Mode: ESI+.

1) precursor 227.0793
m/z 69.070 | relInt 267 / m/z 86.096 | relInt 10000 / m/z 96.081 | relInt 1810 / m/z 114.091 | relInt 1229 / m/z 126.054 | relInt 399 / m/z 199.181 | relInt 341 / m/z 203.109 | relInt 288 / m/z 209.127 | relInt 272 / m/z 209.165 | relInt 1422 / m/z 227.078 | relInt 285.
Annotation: Composition C11H12N2NaO2+; not identified further. A better scan would help confirm this. Retention time: 0.9 min.

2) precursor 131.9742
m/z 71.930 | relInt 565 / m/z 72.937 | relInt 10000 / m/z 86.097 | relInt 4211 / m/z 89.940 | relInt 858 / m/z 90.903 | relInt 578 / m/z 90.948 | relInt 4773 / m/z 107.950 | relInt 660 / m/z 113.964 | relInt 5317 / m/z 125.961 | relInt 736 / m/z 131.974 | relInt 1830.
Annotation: Likely inorganic or metal-containing ion. Retention time: 0.9 min.

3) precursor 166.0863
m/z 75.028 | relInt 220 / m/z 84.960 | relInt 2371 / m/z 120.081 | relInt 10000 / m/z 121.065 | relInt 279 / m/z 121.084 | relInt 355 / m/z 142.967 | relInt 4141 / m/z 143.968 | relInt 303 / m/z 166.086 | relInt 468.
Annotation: C9H12NO2+; most likely C9H11NO2 as [M+H]+. No structure assigned. A better scan would help confirm this. Retention time: 1.0 min.
Peak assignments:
166.086 C9H12NO2+ (precursor)
120.081 C8H10N+
Possible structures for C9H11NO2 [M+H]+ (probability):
Atrolactamide, CC(O)(C(N)=O)c1ccccc1 0.10
something else 0.90

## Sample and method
Organism or sample type: Mus musculus
Mass spectrometer: Q Exactive
Latitude and longitude as deposited: 42.06 N, 87.67 W
Time: pre sleep deprivation
Material: stool
Sleep: sleep deprivation
Extract: methanol-water (1:1)
Treatment: MV
Method: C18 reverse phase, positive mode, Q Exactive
Strain: C57BL/6N
Project: ONR Primary - Stool
